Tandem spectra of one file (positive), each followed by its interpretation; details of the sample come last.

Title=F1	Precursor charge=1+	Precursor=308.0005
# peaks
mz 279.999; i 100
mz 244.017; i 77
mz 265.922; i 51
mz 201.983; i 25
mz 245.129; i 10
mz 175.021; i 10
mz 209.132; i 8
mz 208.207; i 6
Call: Reads as inorganic or metal-containing ion. This scan alone may not settle the call. Confidence 0.78. Observed at 56.3 min. CE 35.

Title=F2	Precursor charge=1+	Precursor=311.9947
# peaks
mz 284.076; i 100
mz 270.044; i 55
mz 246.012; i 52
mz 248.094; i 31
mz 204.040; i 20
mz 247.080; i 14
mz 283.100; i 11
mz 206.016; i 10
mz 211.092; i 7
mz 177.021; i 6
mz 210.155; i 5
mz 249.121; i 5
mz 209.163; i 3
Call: Reads as inorganic or metal-containing ion. This scan alone may not settle the call. Confidence 0.78. Observed at 56.3 min. CE 35.

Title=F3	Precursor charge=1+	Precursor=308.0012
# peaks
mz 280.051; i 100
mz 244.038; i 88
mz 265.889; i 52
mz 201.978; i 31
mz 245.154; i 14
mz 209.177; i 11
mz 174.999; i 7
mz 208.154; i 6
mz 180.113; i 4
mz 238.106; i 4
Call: Reads as inorganic or metal-containing ion. This scan alone may not settle the call. Confidence 0.78. Observed at 56.3 min. CE 35.

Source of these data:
Organism listed for the study: Brassica oleracea var. capitata
Acquired on: LTQ-FT (Thermo Fisher Scientific)
This injection: organism: Brassica oleracea var. capitata; cultivar: Hatukoi; tissue: leaf
Study: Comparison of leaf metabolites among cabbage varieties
